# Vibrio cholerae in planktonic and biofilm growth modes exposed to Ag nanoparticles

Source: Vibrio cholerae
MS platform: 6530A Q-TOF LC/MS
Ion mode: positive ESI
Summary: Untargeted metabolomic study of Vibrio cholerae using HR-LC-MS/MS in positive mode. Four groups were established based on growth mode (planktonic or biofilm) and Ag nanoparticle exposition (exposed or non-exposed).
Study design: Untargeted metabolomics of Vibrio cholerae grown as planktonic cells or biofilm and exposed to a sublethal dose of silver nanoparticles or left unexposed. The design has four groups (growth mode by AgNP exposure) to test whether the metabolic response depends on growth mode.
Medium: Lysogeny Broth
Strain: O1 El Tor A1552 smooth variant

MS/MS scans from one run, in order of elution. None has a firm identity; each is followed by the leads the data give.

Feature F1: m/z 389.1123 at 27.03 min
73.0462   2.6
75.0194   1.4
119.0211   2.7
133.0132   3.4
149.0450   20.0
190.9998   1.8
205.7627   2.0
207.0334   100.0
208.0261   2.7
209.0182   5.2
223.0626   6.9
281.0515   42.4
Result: Likely siloxane background ion. Estimated probability 0.95.

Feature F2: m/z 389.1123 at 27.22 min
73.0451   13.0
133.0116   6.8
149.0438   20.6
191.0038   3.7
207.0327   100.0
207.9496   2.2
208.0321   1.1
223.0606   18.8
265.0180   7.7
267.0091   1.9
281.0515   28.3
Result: Likely siloxane background ion. Estimated probability 0.95.

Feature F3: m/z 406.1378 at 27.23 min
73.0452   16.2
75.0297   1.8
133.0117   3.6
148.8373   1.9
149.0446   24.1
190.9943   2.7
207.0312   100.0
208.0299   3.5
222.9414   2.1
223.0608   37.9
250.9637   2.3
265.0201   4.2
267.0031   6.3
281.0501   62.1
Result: Likely siloxane background ion. Estimated probability 0.95.

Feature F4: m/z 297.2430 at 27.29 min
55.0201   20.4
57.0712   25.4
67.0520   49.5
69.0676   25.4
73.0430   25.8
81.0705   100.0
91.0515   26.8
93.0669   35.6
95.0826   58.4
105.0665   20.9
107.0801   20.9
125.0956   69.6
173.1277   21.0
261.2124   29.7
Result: Ion formula C18H33O3+; adduct and structure open. Much of the strong signal is not assigned to this ion.

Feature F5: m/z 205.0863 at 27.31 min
57.0695   26.4 [C4H9+ (piece *CCCC)]
65.0343   6.5
77.0357   2.9
93.0317   5.6
95.0872   5.1
107.0839   4.6
121.0277   10.7 [C7H5O2+ (piece *c1ccccc1C(=O)O)]
121.0983   4.4
149.0226   100.0 [C8H5O3+ (piece *C(=O)c1ccccc1C(=O)O)]
Result: Likely Monobutyl phthalate, CCCCOC(=O)c1ccccc1C(=O)O (C12H14O4, [M+H-H2O]+). Estimated probability 0.81.
Candidates for C12H14O4 [M+H-H2O]+, with the chance of each: Monobutyl phthalate, CCCCOC(=O)c1ccccc1C(=O)O, p=81% | not listed, p=19%

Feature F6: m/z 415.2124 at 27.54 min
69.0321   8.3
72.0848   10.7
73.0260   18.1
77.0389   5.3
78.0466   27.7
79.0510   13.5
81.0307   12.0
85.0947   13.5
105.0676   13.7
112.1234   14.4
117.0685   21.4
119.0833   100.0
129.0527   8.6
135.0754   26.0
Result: Best ion formula, uncertain: C24H31O6+. Much of the strong signal is not assigned to this ion.

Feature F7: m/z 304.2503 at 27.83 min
55.0544   13.1 [C4H7+]
69.0701   100.0 [C5H9+]
69.9758   1.4
70.0700   1.2
71.0483   8.7 [C4H7O+]
83.0834   5.4
111.1163   80.0 [C8H15+]
126.0983   4.9
186.8682   1.7
193.0655   1.8
199.1763   1.3
Result: Best ion formula, uncertain: C16H34NO4+. Estimated probability 0.69.
Candidates for C16H30O4 [M+NH4]+, with the chance of each: 2,2,4-Trimethyl-1,3-pentadienol diisobutyrate, CC(C)C(=O)OCC(C)(C)C(OC(=O)C(C)C)C(C)C, p=41% | [2,2,4-trimethyl-3-(2-methylpropanoyloxy)pentyl] butanoate, CCCC(=O)OCC(C)(C)C(OC(=O)C(C)C)C(C)C, p=3% | not listed, p=56%

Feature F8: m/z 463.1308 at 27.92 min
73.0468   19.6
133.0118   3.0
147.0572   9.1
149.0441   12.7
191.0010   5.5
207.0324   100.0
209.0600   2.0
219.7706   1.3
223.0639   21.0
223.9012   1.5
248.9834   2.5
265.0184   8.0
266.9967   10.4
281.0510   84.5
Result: Likely siloxane background ion. Estimated probability 0.95.

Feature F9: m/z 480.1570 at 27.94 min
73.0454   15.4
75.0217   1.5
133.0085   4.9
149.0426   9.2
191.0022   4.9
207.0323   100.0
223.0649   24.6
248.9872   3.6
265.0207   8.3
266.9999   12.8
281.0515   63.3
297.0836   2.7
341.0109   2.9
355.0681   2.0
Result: Likely siloxane background ion. Estimated probability 0.95.

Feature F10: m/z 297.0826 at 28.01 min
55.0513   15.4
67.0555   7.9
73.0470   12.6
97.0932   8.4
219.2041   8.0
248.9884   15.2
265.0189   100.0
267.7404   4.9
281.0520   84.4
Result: Likely siloxane background ion. Estimated probability 0.95.

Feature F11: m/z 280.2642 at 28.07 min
55.0521   13.6
69.0659   14.8
81.0713   15.4
83.0852   51.1 [C6H11+]
86.0591   15.4 [C4H8NO+]
95.0847   100.0 [C7H11+]
109.0977   11.5
133.1008   12.4 [C10H13+]
142.1182   34.6
147.1083   24.6
149.0115   9.2
149.1317   6.1 [C11H17+]
245.2284   9.5
263.2233   9.6
Result: Tentatively the lipid FA 18:2 amide (C18H33NO, [M+H]+). Estimated probability 0.67.

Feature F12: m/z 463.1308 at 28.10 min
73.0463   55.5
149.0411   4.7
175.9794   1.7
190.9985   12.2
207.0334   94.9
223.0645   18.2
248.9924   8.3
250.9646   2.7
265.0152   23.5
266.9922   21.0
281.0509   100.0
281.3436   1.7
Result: Likely siloxane background ion. Estimated probability 0.95.

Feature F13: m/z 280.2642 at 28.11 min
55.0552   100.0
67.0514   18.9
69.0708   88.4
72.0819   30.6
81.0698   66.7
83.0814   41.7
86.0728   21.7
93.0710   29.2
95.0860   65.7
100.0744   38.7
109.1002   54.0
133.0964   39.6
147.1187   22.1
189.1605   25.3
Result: Ion formula C18H34NO+; adduct and structure open. This scan alone may not settle the call.

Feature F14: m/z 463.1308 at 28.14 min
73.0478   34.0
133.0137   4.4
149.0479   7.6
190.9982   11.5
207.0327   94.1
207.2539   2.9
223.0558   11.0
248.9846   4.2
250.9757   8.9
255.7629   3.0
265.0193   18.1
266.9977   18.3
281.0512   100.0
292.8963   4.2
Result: Likely siloxane background ion. Estimated probability 0.95.

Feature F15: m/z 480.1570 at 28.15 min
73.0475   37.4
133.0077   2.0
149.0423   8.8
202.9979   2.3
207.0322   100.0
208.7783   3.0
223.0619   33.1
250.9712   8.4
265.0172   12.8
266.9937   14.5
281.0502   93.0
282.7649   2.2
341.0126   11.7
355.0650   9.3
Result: Likely siloxane background ion. Estimated probability 0.95.

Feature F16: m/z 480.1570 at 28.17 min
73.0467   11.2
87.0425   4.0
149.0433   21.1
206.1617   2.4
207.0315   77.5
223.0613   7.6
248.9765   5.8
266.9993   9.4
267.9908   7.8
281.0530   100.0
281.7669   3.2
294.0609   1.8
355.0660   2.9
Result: Likely siloxane background ion. Estimated probability 0.95.

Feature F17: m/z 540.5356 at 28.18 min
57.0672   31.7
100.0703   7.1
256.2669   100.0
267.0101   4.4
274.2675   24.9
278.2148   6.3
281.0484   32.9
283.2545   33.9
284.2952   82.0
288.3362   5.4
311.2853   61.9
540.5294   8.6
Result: Best ion formula, uncertain: C34H70NO3+. This spectrum alone may not be enough to confirm it. Much of the strong signal is not assigned to this ion.

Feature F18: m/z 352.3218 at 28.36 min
55.0534   35.7 [C4H7+]
57.0688   82.2 [C4H9+]
67.0540   50.8 [C5H7+]
69.0681   24.8
71.0845   74.1 [C5H11+]
79.0514   69.0
81.0702   75.0 [C6H9+]
83.0831   33.9
85.0633   20.3
95.0842   100.0 [C7H11+]
97.0660   19.3
109.1023   73.0
123.1155   20.2 [C9H15+]
147.1079   36.5
Result: Ion formula C22H42NO2+; adduct and structure open. This scan alone may not settle the call. Estimated probability 0.97.

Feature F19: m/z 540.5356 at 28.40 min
71.0537   10.4
71.0863   5.1
88.0772   32.4
102.0883   10.1
147.0655   8.7
256.2631   100.0 [C16H34NO+]
274.2693   8.1
281.0497   14.9
283.2609   33.1 [C18H35O2+]
284.2942   64.7 [C18H38NO+]
311.2895   42.6
312.3192   5.8
384.9600   8.6
540.5285   19.1 [C34H70NO3+ precursor]
Result: Best ion formula, uncertain: C34H70NO3+. This spectrum alone may not be enough to confirm it. Estimated probability 0.75.

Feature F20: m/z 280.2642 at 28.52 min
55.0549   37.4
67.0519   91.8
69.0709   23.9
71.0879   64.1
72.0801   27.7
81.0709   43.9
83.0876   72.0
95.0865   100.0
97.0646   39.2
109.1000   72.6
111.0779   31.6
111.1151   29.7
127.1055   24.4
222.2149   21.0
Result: Ion formula C18H34NO+; adduct and structure open. Much of the strong signal is not assigned to this ion.

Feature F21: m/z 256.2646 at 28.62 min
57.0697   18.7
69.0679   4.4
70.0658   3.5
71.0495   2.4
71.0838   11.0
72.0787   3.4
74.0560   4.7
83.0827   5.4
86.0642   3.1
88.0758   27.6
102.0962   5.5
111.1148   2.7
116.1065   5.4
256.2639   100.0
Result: Fragments with one fitting formula: 116.1065 C6H14NO+, 88.0758 C4H10NO+, 57.0697 C4H9+.

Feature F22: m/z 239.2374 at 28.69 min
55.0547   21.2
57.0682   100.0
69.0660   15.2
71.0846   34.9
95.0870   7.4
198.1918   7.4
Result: Best ion formula, uncertain: C16H31O+. This spectrum alone may not be enough to confirm it. Much of the strong signal is not assigned to this ion.

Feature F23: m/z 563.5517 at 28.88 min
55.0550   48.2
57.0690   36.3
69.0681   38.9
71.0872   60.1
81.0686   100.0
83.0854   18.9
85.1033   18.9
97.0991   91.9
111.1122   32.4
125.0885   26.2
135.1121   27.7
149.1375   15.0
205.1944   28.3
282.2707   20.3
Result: Best ion formula, uncertain: C36H71N2O2+.

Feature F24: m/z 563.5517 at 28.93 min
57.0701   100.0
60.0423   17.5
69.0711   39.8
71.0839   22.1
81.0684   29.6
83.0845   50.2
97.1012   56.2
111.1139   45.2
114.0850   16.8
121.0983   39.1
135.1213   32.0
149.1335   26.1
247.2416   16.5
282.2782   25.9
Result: Likely formula C36H70N2O2 ([M+H]+, ion C36H71N2O2+).

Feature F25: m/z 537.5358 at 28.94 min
55.0551   25.1
57.0676   8.4
69.0732   15.1
73.0474   12.7
81.0674   12.1
83.0849   17.6 [C6H11+]
95.0826   14.7
97.1005   8.0 [C7H13+]
100.0754   11.5 [C5H10NO+]
107.0827   11.1
121.1022   7.4
256.2626   100.0 [C16H34NO+]
281.0467   9.6
282.2820   15.2
Result: Best ion formula, uncertain: C34H69N2O2+. Estimated probability 0.80.

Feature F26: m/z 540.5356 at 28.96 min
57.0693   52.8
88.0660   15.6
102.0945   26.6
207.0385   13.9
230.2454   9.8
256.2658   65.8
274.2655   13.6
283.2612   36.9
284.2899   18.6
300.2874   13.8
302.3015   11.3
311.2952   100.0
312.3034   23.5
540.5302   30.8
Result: Best ion formula, uncertain: C34H70NO3+. This spectrum alone may not be enough to confirm it.

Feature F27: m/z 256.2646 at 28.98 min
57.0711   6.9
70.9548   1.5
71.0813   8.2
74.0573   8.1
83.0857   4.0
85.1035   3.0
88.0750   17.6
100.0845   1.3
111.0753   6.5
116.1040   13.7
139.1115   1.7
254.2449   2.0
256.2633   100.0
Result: Tentatively Palmitamide, CCCCCCCCCCCCCCCC(N)=O or a related isomer (C16H33NO, [M+H]+).

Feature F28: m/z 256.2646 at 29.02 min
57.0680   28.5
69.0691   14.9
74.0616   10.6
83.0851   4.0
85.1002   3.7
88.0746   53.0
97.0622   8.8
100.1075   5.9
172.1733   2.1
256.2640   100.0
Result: Fragments with one fitting formula: 83.0851 C6H11+, 69.0691 C5H9+.

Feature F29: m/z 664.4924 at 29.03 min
57.0697   100.0 [C4H9+]
69.0718   46.6
71.0863   95.2
81.0694   20.0 [C6H9+]
85.1003   71.2 [C6H13+]
95.0842   32.0 [C7H11+]
97.0973   14.6
111.1173   19.5
137.1294   5.9
211.2013   6.8
239.2303   7.6
254.2555   24.1
285.2338   6.8
523.4626   13.4
Result: Ion formula C35H71NO8P+; adduct and structure open. This scan alone may not settle the call. Estimated probability 0.98.
